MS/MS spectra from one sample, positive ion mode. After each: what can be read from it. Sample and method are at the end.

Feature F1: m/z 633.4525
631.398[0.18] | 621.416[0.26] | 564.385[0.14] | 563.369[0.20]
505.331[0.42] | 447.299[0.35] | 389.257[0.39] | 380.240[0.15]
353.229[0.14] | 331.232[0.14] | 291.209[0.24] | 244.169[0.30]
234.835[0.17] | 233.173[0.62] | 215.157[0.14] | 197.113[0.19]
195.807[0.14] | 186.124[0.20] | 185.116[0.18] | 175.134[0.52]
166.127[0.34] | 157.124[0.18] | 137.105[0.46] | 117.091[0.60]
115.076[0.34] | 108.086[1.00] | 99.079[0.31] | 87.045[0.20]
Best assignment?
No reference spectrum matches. No formula scored well. Fragments with one fitting formula: 115.076 C6H11O2+, 87.045 C4H7O2+. It comes off at 9.8 min.

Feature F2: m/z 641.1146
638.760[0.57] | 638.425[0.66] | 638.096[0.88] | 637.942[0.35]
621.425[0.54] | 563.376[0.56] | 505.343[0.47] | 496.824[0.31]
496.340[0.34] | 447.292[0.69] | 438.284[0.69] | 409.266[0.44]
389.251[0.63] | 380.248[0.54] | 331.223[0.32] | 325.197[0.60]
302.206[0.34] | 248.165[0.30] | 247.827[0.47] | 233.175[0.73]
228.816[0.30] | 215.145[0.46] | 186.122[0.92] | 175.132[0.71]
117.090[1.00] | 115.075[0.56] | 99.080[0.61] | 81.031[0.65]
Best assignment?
Ion formula probably C30H25O16+. A better scan would help confirm this. Much of the strong signal is not assigned to this ion. It comes off at 9.8 min.

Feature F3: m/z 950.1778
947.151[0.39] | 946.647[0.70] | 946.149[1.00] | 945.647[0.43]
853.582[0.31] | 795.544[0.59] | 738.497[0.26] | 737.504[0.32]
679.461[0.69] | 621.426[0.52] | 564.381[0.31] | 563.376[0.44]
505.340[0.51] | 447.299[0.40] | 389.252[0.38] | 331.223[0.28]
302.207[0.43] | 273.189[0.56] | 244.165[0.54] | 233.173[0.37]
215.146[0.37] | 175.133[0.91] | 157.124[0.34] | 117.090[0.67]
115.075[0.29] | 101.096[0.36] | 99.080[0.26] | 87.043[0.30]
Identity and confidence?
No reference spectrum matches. No formula scored well. Fragments with one fitting formula: 115.075 C6H11O2+, 87.043 C4H7O2+. It comes off at 9.8 min.

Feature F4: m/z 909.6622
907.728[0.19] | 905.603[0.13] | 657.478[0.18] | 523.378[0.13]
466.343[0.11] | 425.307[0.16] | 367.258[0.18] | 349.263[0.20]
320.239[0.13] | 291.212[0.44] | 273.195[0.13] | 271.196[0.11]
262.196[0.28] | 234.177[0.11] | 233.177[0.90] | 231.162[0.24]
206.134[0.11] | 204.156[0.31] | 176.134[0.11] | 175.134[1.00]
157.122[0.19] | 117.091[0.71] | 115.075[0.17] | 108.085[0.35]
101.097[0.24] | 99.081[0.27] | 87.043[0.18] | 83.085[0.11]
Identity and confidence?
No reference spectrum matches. No formula scored well. Fragments with one fitting formula: 157.122 C9H17O2+, 115.075 C6H11O2+, 101.097 C6H13O+, 99.081 C6H11O+, 87.043 C4H7O2+, 83.085 C6H11+. It comes off at 9.6 min.

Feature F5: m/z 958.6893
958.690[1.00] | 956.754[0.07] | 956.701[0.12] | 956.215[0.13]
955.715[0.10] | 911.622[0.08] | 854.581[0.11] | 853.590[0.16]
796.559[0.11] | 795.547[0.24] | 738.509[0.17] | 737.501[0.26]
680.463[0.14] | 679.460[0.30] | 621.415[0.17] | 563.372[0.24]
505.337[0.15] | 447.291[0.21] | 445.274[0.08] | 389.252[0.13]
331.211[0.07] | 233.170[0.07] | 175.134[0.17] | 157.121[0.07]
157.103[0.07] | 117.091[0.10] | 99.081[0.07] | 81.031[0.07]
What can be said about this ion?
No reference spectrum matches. No formula scored well. Fragments with one fitting formula: 117.091 C6H13O2+, 99.081 C6H11O+. It comes off at 9.8 min.

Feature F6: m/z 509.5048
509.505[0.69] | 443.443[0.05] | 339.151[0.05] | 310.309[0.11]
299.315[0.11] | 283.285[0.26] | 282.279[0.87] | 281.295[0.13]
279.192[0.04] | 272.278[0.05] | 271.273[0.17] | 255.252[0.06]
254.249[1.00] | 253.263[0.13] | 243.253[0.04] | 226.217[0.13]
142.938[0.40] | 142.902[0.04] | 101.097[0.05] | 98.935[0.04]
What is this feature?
The ion is C32H65N2O2+. It comes off at 9.7 min.

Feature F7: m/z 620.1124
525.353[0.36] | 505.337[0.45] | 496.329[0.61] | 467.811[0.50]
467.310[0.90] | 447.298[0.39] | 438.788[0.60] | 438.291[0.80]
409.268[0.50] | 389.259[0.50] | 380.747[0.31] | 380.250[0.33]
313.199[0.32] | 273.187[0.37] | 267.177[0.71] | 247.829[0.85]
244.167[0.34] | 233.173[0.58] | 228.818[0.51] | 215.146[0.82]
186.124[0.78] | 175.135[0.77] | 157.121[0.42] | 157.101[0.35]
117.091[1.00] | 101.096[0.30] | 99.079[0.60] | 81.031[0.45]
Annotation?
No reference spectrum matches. No formula scored well. Fragments with one fitting formula: 157.101 C12H13+, 117.091 C6H13O2+, 101.096 C6H13O+. It comes off at 9.6 min.

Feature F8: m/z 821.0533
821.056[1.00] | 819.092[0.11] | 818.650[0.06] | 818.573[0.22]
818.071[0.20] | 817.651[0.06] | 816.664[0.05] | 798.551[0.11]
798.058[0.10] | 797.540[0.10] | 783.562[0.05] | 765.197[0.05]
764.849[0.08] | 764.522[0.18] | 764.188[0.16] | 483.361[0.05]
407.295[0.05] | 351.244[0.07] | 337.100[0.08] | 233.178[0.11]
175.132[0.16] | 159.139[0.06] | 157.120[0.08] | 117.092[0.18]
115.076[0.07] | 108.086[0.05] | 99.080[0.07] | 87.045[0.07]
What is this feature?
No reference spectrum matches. No formula scored well. Fragments with one fitting formula: 115.076 C6H11O2+, 87.045 C4H7O2+. It comes off at 9.6 min.

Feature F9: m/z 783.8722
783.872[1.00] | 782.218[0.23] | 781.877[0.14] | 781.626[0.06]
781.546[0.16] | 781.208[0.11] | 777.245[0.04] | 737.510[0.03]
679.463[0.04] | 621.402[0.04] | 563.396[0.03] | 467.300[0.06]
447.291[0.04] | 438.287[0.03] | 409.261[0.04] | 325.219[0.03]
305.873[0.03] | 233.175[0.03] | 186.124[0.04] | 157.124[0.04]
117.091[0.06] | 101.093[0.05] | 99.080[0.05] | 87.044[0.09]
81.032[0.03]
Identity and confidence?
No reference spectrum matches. No formula scored well. Fragments with one fitting formula: 117.091 C6H13O2+, 99.080 C6H11O+, 87.044 C4H7O2+. It comes off at 9.7 min.

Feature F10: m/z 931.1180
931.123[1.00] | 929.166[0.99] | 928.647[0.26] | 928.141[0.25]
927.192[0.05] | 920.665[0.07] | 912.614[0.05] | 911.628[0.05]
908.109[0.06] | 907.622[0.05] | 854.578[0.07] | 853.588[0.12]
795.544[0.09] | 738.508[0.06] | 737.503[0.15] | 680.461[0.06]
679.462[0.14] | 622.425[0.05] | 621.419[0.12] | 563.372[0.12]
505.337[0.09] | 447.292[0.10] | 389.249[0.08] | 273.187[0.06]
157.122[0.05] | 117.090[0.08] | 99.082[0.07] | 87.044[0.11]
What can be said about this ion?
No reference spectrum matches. No formula scored well. Fragments with one fitting formula: 157.122 C9H17O2+, 87.044 C4H7O2+. It comes off at 9.6 min.

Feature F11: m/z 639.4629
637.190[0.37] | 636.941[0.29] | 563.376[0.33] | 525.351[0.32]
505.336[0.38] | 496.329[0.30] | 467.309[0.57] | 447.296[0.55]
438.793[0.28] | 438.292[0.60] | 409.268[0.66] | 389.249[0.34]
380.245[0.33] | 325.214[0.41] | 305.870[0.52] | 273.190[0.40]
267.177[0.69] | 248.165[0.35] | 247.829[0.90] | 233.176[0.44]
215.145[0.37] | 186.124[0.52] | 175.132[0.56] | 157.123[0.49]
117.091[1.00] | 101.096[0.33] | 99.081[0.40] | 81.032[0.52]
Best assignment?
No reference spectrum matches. No formula scored well. Fragments with one fitting formula: 157.123 C9H17O2+, 117.091 C6H13O2+, 101.096 C6H13O+, 99.081 C6H11O+. It comes off at 9.8 min.

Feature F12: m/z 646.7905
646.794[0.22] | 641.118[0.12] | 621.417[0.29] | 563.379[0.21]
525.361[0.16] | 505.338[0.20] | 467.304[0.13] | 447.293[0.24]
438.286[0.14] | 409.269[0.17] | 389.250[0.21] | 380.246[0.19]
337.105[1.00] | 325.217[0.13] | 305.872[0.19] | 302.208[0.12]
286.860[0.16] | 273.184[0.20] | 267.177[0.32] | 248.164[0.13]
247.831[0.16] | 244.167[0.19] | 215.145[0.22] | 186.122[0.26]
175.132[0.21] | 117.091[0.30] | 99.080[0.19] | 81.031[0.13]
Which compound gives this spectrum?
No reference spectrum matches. No formula scored well. Fragments with one fitting formula: 99.080 C6H11O+. It comes off at 9.7 min.

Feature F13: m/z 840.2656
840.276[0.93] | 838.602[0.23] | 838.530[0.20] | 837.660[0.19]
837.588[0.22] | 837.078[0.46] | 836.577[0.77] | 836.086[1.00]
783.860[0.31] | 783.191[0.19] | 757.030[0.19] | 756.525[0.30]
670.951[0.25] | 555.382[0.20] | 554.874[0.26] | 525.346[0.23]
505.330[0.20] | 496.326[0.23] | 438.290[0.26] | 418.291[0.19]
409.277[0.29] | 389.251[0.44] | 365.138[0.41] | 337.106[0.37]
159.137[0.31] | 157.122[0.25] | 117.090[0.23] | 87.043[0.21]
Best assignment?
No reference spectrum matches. No formula scored well. Fragments with one fitting formula: 157.122 C9H17O2+, 87.043 C4H7O2+. It comes off at 9.6 min.

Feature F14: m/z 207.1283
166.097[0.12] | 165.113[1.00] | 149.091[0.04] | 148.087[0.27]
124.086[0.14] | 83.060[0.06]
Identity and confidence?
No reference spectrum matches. No formula scored well. It comes off at 9.7 min.

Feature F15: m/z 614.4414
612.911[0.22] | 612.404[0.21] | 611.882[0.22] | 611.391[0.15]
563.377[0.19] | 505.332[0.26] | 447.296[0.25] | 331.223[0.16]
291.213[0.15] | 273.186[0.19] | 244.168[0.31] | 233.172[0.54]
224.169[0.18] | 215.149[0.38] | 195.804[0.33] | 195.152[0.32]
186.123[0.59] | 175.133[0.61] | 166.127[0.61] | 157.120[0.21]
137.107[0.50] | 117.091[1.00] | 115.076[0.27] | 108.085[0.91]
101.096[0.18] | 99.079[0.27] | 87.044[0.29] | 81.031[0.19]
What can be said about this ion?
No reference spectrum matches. No formula scored well. Fragments with one fitting formula: 137.107 C8H13N2+, 117.091 C6H13O2+, 87.044 C4H7O2+. It comes off at 9.6 min.

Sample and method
Organism: Homo sapiens
MS platform: maXis
Study design: Stool samples from people who do or do not consume fermented foods were analysed by untargeted LC-MS/MS to find metabolites linked to fermented food consumption. Samples come from a 4-week longitudinal cohort.
Material: feces
Project: Danone fermentation study
